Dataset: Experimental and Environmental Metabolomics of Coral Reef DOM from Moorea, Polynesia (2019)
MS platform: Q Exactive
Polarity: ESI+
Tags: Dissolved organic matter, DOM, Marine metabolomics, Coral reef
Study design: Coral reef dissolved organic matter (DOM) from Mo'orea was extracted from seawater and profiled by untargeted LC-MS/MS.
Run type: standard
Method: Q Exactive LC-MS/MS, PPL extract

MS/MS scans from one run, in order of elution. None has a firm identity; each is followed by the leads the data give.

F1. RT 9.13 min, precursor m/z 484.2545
435.2076 (Intensität 1000)
101.0597 (Intensität 920) "C5H9O2+"
109.0649 (Intensität 904) "C7H9O+"
119.0857 (Intensität 803) "C9H11+"
95.0855 (Intensität 800) "C7H11+"
417.1875 (Intensität 783)
357.1712 (Intensität 771)
107.0855 (Intensität 764) "C8H11+"
135.0805 (Intensität 749) "C9H11O+"
95.0493 (Intensität 748) "C6H7O+"
133.1012 (Intensität 716) "C10H13+"
93.0699 (Intensität 709) "C7H9+"
123.0805 (Intensität 707) "C8H11O+"
145.1012 (Intensität 705) "C11H13+"
109.1014 (Intensität 684) "C8H13+"
449.2155 (Intensität 673)
121.1012 (Intensität 664) "C9H13+"
105.0701 (Intensität 608) "C8H9+"
389.1979 (Intensität 598)
165.0909 (Intensität 596) "C10H13O2+"
371.1862 (Intensität 573) "C22H27O5+"
157.1017 (Intensität 571) "C12H13+"
325.1446 (Intensität 562)
297.1497 (Intensität 558)
97.0649 (Intensität 553) "C6H9O+"
173.0958 (Intensität 549) "C12H13O+"
81.0701 (Intensität 544) "C6H9+"
161.0963 (Intensität 530) "C11H13O+"
149.0961 (Intensität 529) "C10H13O+"
385.1639 (Intensität 527) "C22H25O6+ (loss of C2H13NO3)"
127.0754 (Intensität 523) "C7H11O2+"
137.0961 (Intensität 521) "C9H13O+"
147.0806 (Intensität 514) "C10H11O+"
187.1122 (Intensität 513) "C13H15O+"
189.0914 (Intensität 505) "C12H13O2+"
339.1602 (Intensität 499) "C21H23O4+"
Ion C24H38NO9+, likely [M+NH4]+ of C24H34O9; structure open. Confidence 0.96.

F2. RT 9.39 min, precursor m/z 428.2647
181.1223 (Intensität 1000) "C11H17O2+"
163.1118 (Intensität 219) "C11H15O+"
125.0597 (Intensität 134) "C7H9O2+"
361.2018 (Intensität 126) "C21H29O5+ (loss of CH9NO2)"
329.1744 (Intensität 120) "C20H25O4+ (loss of C2H13NO3)"
143.0703 (Intensität 74) "C7H11O3+"
115.0754 (Intensität 60) "C6H11O2+"
347.1860 (Intensität 58) "C20H27O5+ (loss of C2H11NO2)"
379.2124 (Intensität 53) "C21H31O6+ (loss of CH7NO)"
311.1637 (Intensität 47) "C20H23O3+"
287.1642 (Intensität 46)
121.1012 (Intensität 43) "C9H13+"
149.0598 (Intensität 42) "C9H9O2+"
123.0804 (Intensität 41) "C8H11O+"
283.1692 (Intensität 39)
119.0856 (Intensität 37)
273.1121 (Intensität 37)
301.1800 (Intensität 37)
269.1536 (Intensität 34)
157.1013 (Intensität 34)
95.0492 (Intensität 33)
205.1224 (Intensität 33)
379.1739 (Intensität 33)
145.1012 (Intensität 32)
109.0648 (Intensität 31)
245.1174 (Intensität 31)
133.1011 (Intensität 30)
301.1435 (Intensität 30)
319.1541 (Intensität 29)
191.0701 (Intensität 29)
343.1905 (Intensität 29)
321.1698 (Intensität 28)
107.0855 (Intensität 28)
159.1168 (Intensität 28)
83.0493 (Intensität 27)
333.1695 (Intensität 27)
Ion C22H38NO7+, likely [M+NH4]+ of C22H34O7; structure open. Confidence 0.87.

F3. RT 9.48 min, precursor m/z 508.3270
104.1070 (Intensität 1000) "C5H14NO+"
508.3271 (Intensität 670) "C28H46NO7+ (precursor)"
132.1020 (Intensität 200) "C6H14NO2+"
109.1012 (Intensität 54) "C8H13+"
119.0856 (Intensität 53) "C9H11+"
95.0856 (Intensität 52) "C7H11+"
133.1012 (Intensität 52) "C10H13+"
107.0856 (Intensität 52) "C8H11+"
81.0701 (Intensität 52) "C6H9+"
95.0493 (Intensität 50) "C6H7O+"
93.0700 (Intensität 47) "C7H9+"
109.0649 (Intensität 46) "C7H9O+"
121.1012 (Intensität 45) "C9H13+"
115.0390 (Intensität 44) "C5H7O3+"
86.0966 (Intensität 44) "C5H12N+"
105.0699 (Intensität 42) "C8H9+"
145.1014 (Intensität 42) "C11H13+"
123.0805 (Intensität 37)
135.0805 (Intensität 36)
171.1164 (Intensität 35)
121.0650 (Intensität 34)
79.0545 (Intensität 34)
101.0598 (Intensität 34)
147.0805 (Intensität 33)
131.0857 (Intensität 33)
159.1170 (Intensität 33)
97.0650 (Intensität 32)
111.0804 (Intensität 31)
165.0913 (Intensität 31)
111.0442 (Intensität 31)
161.0961 (Intensität 31)
129.0549 (Intensität 31)
137.0961 (Intensität 31)
149.0963 (Intensität 31)
157.1014 (Intensität 30)
147.1170 (Intensität 30)
Tentative composition C28H46NO7+. A better scan would help confirm this. Confidence 0.90.

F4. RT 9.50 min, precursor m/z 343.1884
343.1904 (Intensität 1000) "C19H28NaO4+ (precursor)"
243.0996 (Intensität 898) "C13H16NaO3+"
98.9842 (Intensität 828)
95.0855 (Intensität 821) "C7H11+"
143.0104 (Intensität 811) "C7H4NaO2+"
107.0856 (Intensität 738) "C8H11+"
133.1013 (Intensität 710) "C10H13+"
261.1486 (Intensität 676) "C16H21O3+ (loss of C3H7NaO)"
119.0856 (Intensität 658) "C9H11+"
109.1012 (Intensität 651) "C8H13+"
93.0699 (Intensität 649) "C7H9+"
215.1432 (Intensität 637) "C15H19O+"
121.1012 (Intensität 602) "C9H13+"
145.1012 (Intensität 586) "C11H13+"
293.1747 (Intensität 566) "C17H25O4+ (loss of C2H3Na)"
177.0911 (Intensität 563) "C11H13O2+"
105.0699 (Intensität 557) "C8H9+"
83.0857 (Intensität 556) "C6H11+"
159.1170 (Intensität 548) "C12H15+"
81.0701 (Intensität 539) "C6H9+"
233.1539 (Intensität 522) "C15H21O2+"
131.0856 (Intensität 514) "C10H11+"
173.0963 (Intensität 513) "C12H13O+"
149.0962 (Intensität 484) "C10H13O+"
163.1119 (Intensität 472) "C11H15O+"
243.1377 (Intensität 465) "C16H19O2+"
135.0805 (Intensität 451) "C9H11O+"
147.1170 (Intensität 441) "C11H15+"
123.0805 (Intensität 439) "C8H11O+"
137.0962 (Intensität 436) "C9H13O+"
191.1071 (Intensität 426) "C12H15O2+"
109.0648 (Intensität 423) "C7H9O+"
173.1325 (Intensität 410) "C13H17+"
265.1804 (Intensität 404) "C16H25O3+ (loss of C3H3NaO)"
121.0648 (Intensität 403) "C8H9O+"
97.0648 (Intensität 394) "C6H9O+"
Tentative composition C19H28NaO4+. Confidence 0.55.

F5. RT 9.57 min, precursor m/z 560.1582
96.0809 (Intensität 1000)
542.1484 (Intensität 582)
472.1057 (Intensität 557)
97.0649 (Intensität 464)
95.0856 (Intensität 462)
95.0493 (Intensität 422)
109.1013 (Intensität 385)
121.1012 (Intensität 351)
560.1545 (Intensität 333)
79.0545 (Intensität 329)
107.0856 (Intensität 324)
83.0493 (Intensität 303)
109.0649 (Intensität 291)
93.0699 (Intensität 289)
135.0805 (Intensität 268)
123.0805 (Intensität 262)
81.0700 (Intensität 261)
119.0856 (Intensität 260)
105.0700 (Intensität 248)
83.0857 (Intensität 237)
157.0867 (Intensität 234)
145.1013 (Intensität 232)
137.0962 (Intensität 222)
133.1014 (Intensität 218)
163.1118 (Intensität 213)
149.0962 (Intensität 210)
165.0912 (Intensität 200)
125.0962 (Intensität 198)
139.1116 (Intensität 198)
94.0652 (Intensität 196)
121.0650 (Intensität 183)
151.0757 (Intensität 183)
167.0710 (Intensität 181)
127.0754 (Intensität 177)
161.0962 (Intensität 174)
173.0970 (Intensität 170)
Mass differences fit H2O to 542.1484. Formula candidates: C21H31NNaO15+ (100% of fragment height); C27H30NO10S+ (96% of fragment height); C18H30N3O17+ (96% of fragment height). The first would be C21H31NO15 as [M+Na]+. Under C21H31NNaO15+: fragments: 542.1484 C21H29NNaO14+, 472.1057 C17H23NNaO13+, 173.0970 C12H13O+, 167.0710 C9H11O3+, 165.0912 C10H13O2+, 163.1118 C11H15O+, 161.0962 C11H13O+, 157.0867 C8H13O3+, 151.0757 C9H11O2+, 149.0962 C10H13O+, 145.1013 C11H13+, 139.1116 C9H15O+, 137.0962 C9H13O+, 135.0805 C9H11O+, 133.1014 C10H13+, 127.0754 C7H11O2+, 125.0962 C8H13O+, 123.0805 C8H11O+, 121.1012 C9H13+, 121.0650 C8H9O+, 119.0856 C9H11+, 109.1013 C8H13+, 109.0649 C7H9O+, 107.0856 C8H11+, 105.0700 C8H9+, 97.0649 C6H9O+, 96.0809 C6H10N+, 95.0856 C7H11+, 95.0493 C6H7O+, 94.0652 C6H8N+, 93.0699 C7H9+, 83.0857 C6H11+, 83.0493 C5H7O+, 81.0700 C6H9+, 79.0545 C6H7+. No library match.

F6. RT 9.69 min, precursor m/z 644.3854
285.2426 (Intensität 1000) "C17H33O3+"
303.2532 (Intensität 268) "C17H35O4+"
211.2058 (Intensität 210) "C14H27O+"
95.0856 (Intensität 127) "C7H11+"
85.0286 (Intensität 115) "C4H5O2+"
91.0390 (Intensität 88) "C3H7O3+"
109.1012 (Intensität 84) "C8H13+"
145.0496 (Intensität 76) "C6H9O4+"
81.0701 (Intensität 68) "C6H9+"
97.0285 (Intensität 66) "C5H5O2+"
127.0391 (Intensität 64) "C6H7O3+"
163.0603 (Intensität 60) "C6H11O5+"
123.1169 (Intensität 54) "C9H15+"
229.2164 (Intensität 54) "C14H29O2+"
85.1013 (Intensität 50) "C6H13+"
111.1169 (Intensität 45) "C8H15+"
97.1012 (Intensität 44) "C7H13+"
137.1326 (Intensität 33)
83.0857 (Intensität 30)
Tentative composition C29H58NO14+.

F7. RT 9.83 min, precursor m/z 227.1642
95.0855 (Intensität 1000) "C7H11+"
109.1012 (Intensität 923) "C8H13+"
209.1533 (Intensität 865) "C13H21O2+ (loss of H2O)"
151.1482 (Intensität 850) "C11H19+ (loss of C2H4O3)"
121.1012 (Intensität 787) "C9H13+"
149.1326 (Intensität 722) "C11H17+ (loss of C2H6O3)"
191.1794 (Intensität 678)
139.0754 (Intensität 646) "C8H11O2+ (loss of C5H12O)"
135.1168 (Intensität 567) "C10H15+ (loss of C3H8O3)"
227.1629 (Intensität 507) "C13H23O3+ (precursor)"
107.0855 (Intensität 480) "C8H11+"
123.1168 (Intensität 440) "C9H15+"
83.0857 (Intensität 395) "C6H11+"
81.0701 (Intensität 280) "C6H9+"
93.0699 (Intensität 277) "C7H9+"
85.0649 (Intensität 209) "C5H9O+"
111.0805 (Intensität 172) "C7H11O+"
99.0805 (Intensität 164) "C6H11O+"
97.1012 (Intensität 153) "C7H13+"
100.1121 (Intensität 148)
153.0911 (Intensität 147) "C9H13O2+ (loss of C4H10O)"
153.1274 (Intensität 144) "C10H17O+ (loss of C3H6O2)"
125.0961 (Intensität 137) "C8H13O+"
139.1116 (Intensität 130) "C9H15O+ (loss of C4H8O2)"
181.1587 (Intensität 122) "C12H21O+ (loss of CH2O2)"
167.1431 (Intensität 117) "C11H19O+ (loss of C2H4O2)"
177.1274 (Intensität 93) "C12H17O+ (loss of CH6O2)"
186.1852 (Intensität 91)
127.0754 (Intensität 89) "C7H11O2+"
127.1118 (Intensität 86) "C8H15O+"
151.1121 (Intensität 86) "C10H15O+ (loss of C3H8O2)"
79.0545 (Intensität 79) "C6H7+"
97.0648 (Intensität 77) "C6H9O+"
111.1168 (Intensität 75) "C8H15+"
191.1435 (Intensität 75) "C13H19O+ (loss of 2 H2O)"
125.0598 (Intensität 69) "C7H9O2+"
Ion C13H23O3+, likely [M+H]+ of C13H22O3; structure open. Confidence 0.83.

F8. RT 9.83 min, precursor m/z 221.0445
163.0390 (Intensität 1000) "C9H7O3+ (loss of C2H2O2)"
221.0446 (Intensität 172) "C11H9O5+ (precursor)"
161.0962 (Intensität 145)
119.0856 (Intensität 133)
175.1482 (Intensität 113)
161.1325 (Intensität 112)
133.1013 (Intensität 111)
147.1169 (Intensität 103)
189.0910 (Intensität 78)
105.0699 (Intensität 77) "C8H9+"
203.1432 (Intensität 72)
147.0804 (Intensität 60)
95.0856 (Intensität 55)
189.1274 (Intensität 52)
123.0804 (Intensität 51)
121.1012 (Intensität 48)
193.1589 (Intensität 45)
107.0856 (Intensität 44)
81.0701 (Intensität 44)
93.0700 (Intensität 39)
137.0962 (Intensität 37)
185.1325 (Intensität 36)
91.0542 (Intensität 36)
109.1013 (Intensität 35)
163.1115 (Intensität 34)
143.0856 (Intensität 32)
95.0492 (Intensität 28)
179.1067 (Intensität 28)
135.1168 (Intensität 27)
137.0597 (Intensität 27)
135.0807 (Intensität 26)
191.1064 (Intensität 25)
79.0544 (Intensität 25)
175.1126 (Intensität 23)
109.0650 (Intensität 22)
203.1792 (Intensität 22)
Tentative composition C11H9O5+. Confidence 0.57.

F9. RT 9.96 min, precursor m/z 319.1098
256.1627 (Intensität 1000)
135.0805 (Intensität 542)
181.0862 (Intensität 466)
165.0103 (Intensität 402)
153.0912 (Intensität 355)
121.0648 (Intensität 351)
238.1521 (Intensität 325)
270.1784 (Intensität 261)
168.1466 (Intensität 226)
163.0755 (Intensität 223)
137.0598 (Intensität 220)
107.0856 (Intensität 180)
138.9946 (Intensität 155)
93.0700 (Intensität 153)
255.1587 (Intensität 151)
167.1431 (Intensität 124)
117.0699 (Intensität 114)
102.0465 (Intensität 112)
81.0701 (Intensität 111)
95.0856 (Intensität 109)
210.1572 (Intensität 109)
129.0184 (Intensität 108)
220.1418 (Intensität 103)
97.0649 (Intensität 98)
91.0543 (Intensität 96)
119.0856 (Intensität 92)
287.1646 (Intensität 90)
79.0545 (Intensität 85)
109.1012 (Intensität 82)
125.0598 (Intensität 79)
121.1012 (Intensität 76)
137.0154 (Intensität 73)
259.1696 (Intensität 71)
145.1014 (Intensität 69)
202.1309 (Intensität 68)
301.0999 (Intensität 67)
Low-mass fragments fit 153.0912 C9H13O2+, 145.1014 C11H13+, 137.0598 C8H9O2+, 135.0805 C9H11O+, 125.0598 C7H9O2+, 121.1012 C9H13+, 121.0648 C8H9O+, 119.0856 C9H11+, 117.0699 C9H9+, 109.1012 C8H13+, 107.0856 C8H11+, 97.0649 C6H9O+, 95.0856 C7H11+, 93.0700 C7H9+, 91.0543 C7H7+, 81.0701 C6H9+, 79.0545 C6H7+. Formula: undetermined. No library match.

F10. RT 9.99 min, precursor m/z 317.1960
235.1694 (Intensität 1000) "C15H23O2+ (loss of CH6O4)"
268.1990 (Intensität 657)
111.0441 (Intensität 575) "C6H7O2+"
115.0754 (Intensität 408) "C6H11O2+"
129.0546 (Intensität 359) "C6H9O3+"
125.0961 (Intensität 333) "C8H13O+"
267.1958 (Intensität 282)
143.0703 (Intensität 273) "C7H11O3+"
161.0811 (Intensität 267) "C7H13O4+"
97.1012 (Intensität 260) "C7H13+"
121.1012 (Intensität 237) "C9H13+"
217.1589 (Intensität 222) "C15H21O+"
133.1012 (Intensität 214) "C10H13+"
93.0699 (Intensität 214) "C7H9+"
107.0855 (Intensität 186) "C8H11+"
189.1638 (Intensität 182) "C14H21+"
199.1481 (Intensität 181) "C15H19+"
119.0855 (Intensität 164) "C9H11+"
95.0855 (Intensität 155) "C7H11+"
81.0700 (Intensität 155) "C6H9+"
149.0597 (Intensität 147) "C9H9O2+"
157.1223 (Intensität 145) "C9H17O2+"
97.0648 (Intensität 139) "C6H9O+"
83.0492 (Intensität 132) "C5H7O+"
137.0961 (Intensität 127) "C9H13O+"
150.0632 (Intensität 125)
109.1012 (Intensität 111) "C8H13+"
101.0597 (Intensität 108) "C5H9O2+"
83.0856 (Intensität 108) "C6H11+"
151.0652 (Intensität 94)
151.1118 (Intensität 92) "C10H15O+"
285.1486 (Intensität 91)
135.1169 (Intensität 85) "C10H15+"
123.0805 (Intensität 84) "C8H11O+"
111.0805 (Intensität 84) "C7H11O+"
204.1830 (Intensität 82)
Ion C16H29O6+, likely [M+H]+ of C16H28O6; structure open. Confidence 0.76.

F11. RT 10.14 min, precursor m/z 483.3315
286.2460 (Intensität 1000)
285.2428 (Intensität 374) "C17H33O3+"
95.0856 (Intensität 308) "C7H11+"
125.0598 (Intensität 279) "C7H9O2+"
109.1013 (Intensität 208) "C8H13+"
212.2092 (Intensität 203)
81.0701 (Intensität 200) "C6H9+"
135.1169 (Intensität 156) "C10H15+"
211.2058 (Intensität 154) "C14H27O+"
143.0704 (Intensität 149) "C7H11O3+"
83.0493 (Intensität 142) "C5H7O+"
465.3217 (Intensität 126) "C27H45O6+ (loss of H2O)"
304.2566 (Intensität 109)
93.0700 (Intensität 103) "C7H9+"
121.1012 (Intensität 101) "C9H13+"
107.0856 (Intensität 101) "C8H11+"
133.1012 (Intensität 99) "C10H13+"
145.1013 (Intensität 90) "C11H13+"
123.1169 (Intensität 89) "C9H15+"
85.1013 (Intensität 88) "C6H13+"
147.1169 (Intensität 84) "C11H15+"
159.1170 (Intensität 83) "C12H15+"
97.1013 (Intensität 80) "C7H13+"
97.0648 (Intensität 77) "C6H9O+"
79.0544 (Intensität 76) "C6H7+"
119.0856 (Intensität 75) "C9H11+"
157.0862 (Intensität 74) "C8H13O3+"
173.1327 (Intensität 73) "C13H17+"
429.3006 (Intensität 71) "C27H41O4+ (loss of 3 H2O)"
96.0889 (Intensität 70)
175.1483 (Intensität 70) "C13H19+"
83.0857 (Intensität 65) "C6H11+"
105.0699 (Intensität 64) "C8H9+"
199.1484 (Intensität 61) "C15H19+"
447.3080 (Intensität 61)
189.1639 (Intensität 59) "C14H21+"
The ion is C27H47O7+. A better scan would help confirm this. Confidence 0.95.

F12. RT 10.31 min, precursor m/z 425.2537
109.1013 (Intensität 1000) "C8H13+"
83.0493 (Intensität 306) "C5H7O+"
95.0492 (Intensität 229) "C6H7O+"
107.0856 (Intensität 200) "C8H11+"
81.0701 (Intensität 198) "C6H9+"
322.3109 (Intensität 192)
93.0700 (Intensität 166) "C7H9+"
145.1013 (Intensität 159) "C11H13+"
109.0649 (Intensität 148) "C7H9O+"
95.0856 (Intensität 141) "C7H11+"
159.1171 (Intensität 141) "C12H15+"
183.1169 (Intensität 132) "C14H15+"
105.0700 (Intensität 129) "C8H9+"
137.0598 (Intensität 113) "C8H9O2+"
133.1014 (Intensität 108) "C10H13+"
119.0856 (Intensität 106) "C9H11+"
123.1169 (Intensität 105) "C9H15+"
169.0861 (Intensität 97) "C9H13O3+"
219.1383 (Intensität 96) "C14H19O2+"
123.0805 (Intensität 84) "C8H11O+"
135.0806 (Intensität 83) "C9H11O+"
121.1012 (Intensität 83) "C9H13+"
147.1170 (Intensität 82) "C11H15+"
157.1013 (Intensität 80) "C12H13+"
187.1119 (Intensität 78) "C13H15O+"
131.0856 (Intensität 70) "C10H11+"
175.1120 (Intensität 69) "C12H15O+"
141.0910 (Intensität 67) "C8H13O2+"
91.0542 (Intensität 67) "C7H7+"
169.1013 (Intensität 66) "C13H13+"
99.0806 (Intensität 65) "C6H11O+"
135.1168 (Intensität 64) "C10H15+"
173.1326 (Intensität 64) "C13H17+"
151.1119 (Intensität 63) "C10H15O+"
203.1067 (Intensität 63) "C13H15O2+"
121.0648 (Intensität 59) "C8H9O+"
Ion C23H37O7+, likely [M+H]+ of C23H36O7; structure open. Confidence 0.84.

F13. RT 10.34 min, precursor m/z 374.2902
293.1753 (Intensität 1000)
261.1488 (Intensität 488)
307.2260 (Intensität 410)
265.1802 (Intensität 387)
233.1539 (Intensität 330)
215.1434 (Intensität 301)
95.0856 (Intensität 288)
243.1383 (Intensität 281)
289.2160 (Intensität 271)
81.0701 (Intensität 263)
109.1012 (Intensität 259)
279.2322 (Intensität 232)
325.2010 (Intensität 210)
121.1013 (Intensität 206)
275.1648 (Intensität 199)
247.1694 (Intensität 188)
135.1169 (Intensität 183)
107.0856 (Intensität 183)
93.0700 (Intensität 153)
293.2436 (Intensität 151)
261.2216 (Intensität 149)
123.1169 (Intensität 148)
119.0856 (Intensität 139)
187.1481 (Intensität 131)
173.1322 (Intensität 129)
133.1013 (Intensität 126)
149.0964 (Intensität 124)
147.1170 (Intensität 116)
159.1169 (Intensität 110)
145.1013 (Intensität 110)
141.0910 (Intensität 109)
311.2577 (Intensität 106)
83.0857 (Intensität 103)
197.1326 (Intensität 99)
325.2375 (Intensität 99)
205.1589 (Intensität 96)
Ion C20H40NO5+, likely [M+NH4]+ of C20H36O5; structure open.

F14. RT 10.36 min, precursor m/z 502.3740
109.1012 (Intensität 1000) "C8H13+"
169.0861 (Intensität 570) "C9H13O3+"
95.0492 (Intensität 407) "C6H7O+"
137.0598 (Intensität 265) "C8H9O2+"
421.2954 (Intensität 233) "C25H41O5+ (loss of C2H11NO2)"
141.0910 (Intensität 196) "C8H13O2+"
159.1169 (Intensität 168) "C12H15+"
81.0701 (Intensität 161) "C6H9+"
191.1794 (Intensität 155) "C14H23+"
109.0649 (Intensität 148) "C7H9O+"
193.1588 (Intensität 145) "C13H21O+"
353.2326 (Intensität 144)
335.2220 (Intensität 144)
95.0856 (Intensität 134) "C7H11+"
93.0700 (Intensität 132) "C7H9+"
135.1169 (Intensität 120) "C10H15+"
107.0856 (Intensität 111) "C8H11+"
123.1169 (Intensität 109) "C9H15+"
121.1012 (Intensität 109) "C9H13+"
439.3059 (Intensität 107) "C25H43O6+ (loss of C2H9NO)"
195.1380 (Intensität 99) "C12H19O2+"
151.1119 (Intensität 97) "C10H15O+"
248.0555 (Intensität 94)
177.1274 (Intensität 86) "C12H17O+"
119.0856 (Intensität 76) "C9H11+"
83.0494 (Intensität 76) "C5H7O+"
317.2112 (Intensität 76)
133.1012 (Intensität 75) "C10H13+"
440.2436 (Intensität 73)
105.0699 (Intensität 71) "C8H9+"
215.1796 (Intensität 68) "C16H23+"
145.1013 (Intensität 67) "C11H13+"
167.1431 (Intensität 65) "C11H19O+"
281.2112 (Intensität 63) "C17H29O3+"
135.0806 (Intensität 60) "C9H11O+"
403.2857 (Intensität 60) "C25H39O4+ (loss of C2H13NO3)"
Tentative composition C27H52NO7+. Confidence 0.69.

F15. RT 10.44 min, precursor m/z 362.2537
143.0704 (Intensität 1000) "C7H11O3+"
161.0810 (Intensität 833) "C7H13O4+"
111.0805 (Intensität 353) "C7H11O+"
111.0441 (Intensität 339) "C6H7O2+"
189.1122 (Intensität 268) "C9H17O4+"
115.0754 (Intensität 247) "C6H11O2+"
157.0862 (Intensität 205) "C8H13O3+"
175.0967 (Intensität 203) "C8H15O4+"
129.0910 (Intensität 201) "C7H13O2+"
203.1276 (Intensität 196) "C10H19O4+"
263.2008 (Intensität 177) "C17H27O2+ (loss of CH9NO4)"
125.0598 (Intensität 165) "C7H9O2+"
143.1067 (Intensität 158) "C8H15O2+"
83.0857 (Intensität 146) "C6H11+"
139.1118 (Intensität 145) "C9H15O+"
129.0546 (Intensität 144) "C6H9O3+"
125.0962 (Intensität 130) "C8H13O+"
97.0649 (Intensität 112) "C6H9O+"
121.1013 (Intensität 108) "C9H13+"
153.1274 (Intensität 95) "C10H17O+"
135.1168 (Intensität 88) "C10H15+"
97.1013 (Intensität 87) "C7H13+"
81.0700 (Intensität 87) "C6H9+"
295.2254 (Intensität 85)
107.0856 (Intensität 81) "C8H11+"
221.1537 (Intensität 79)
139.0754 (Intensität 75) "C8H11O2+"
217.1431 (Intensität 71) "C11H21O4+"
95.0856 (Intensität 71) "C7H11+"
171.1381 (Intensität 70) "C10H19O2+"
93.0700 (Intensität 66) "C7H9+"
331.2127 (Intensität 65) "C17H31O6+ (loss of CH5N)"
185.1537 (Intensität 64) "C11H21O2+"
83.0493 (Intensität 58) "C5H7O+"
79.0545 (Intensität 54) "C6H7+"
157.1223 (Intensität 51) "C9H17O2+"
Ion C18H36NO6+, likely [M+NH4]+ of C18H32O6; structure open. Confidence 0.87.

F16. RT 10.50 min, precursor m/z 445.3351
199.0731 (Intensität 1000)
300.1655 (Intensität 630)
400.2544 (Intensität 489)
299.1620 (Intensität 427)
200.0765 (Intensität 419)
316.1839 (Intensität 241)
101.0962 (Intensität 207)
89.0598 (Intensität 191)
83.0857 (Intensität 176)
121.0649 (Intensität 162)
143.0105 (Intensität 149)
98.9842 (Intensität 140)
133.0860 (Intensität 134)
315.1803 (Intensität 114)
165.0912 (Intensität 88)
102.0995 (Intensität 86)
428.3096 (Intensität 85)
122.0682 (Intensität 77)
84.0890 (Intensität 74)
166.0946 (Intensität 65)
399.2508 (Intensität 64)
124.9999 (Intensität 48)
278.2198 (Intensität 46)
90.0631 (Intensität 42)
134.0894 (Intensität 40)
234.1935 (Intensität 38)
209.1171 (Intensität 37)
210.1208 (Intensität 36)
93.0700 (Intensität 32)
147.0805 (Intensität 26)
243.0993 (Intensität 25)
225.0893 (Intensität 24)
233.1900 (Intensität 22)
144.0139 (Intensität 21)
The ion is C24H46NO6+. What was isolated is the M+1 isotope of that ion.
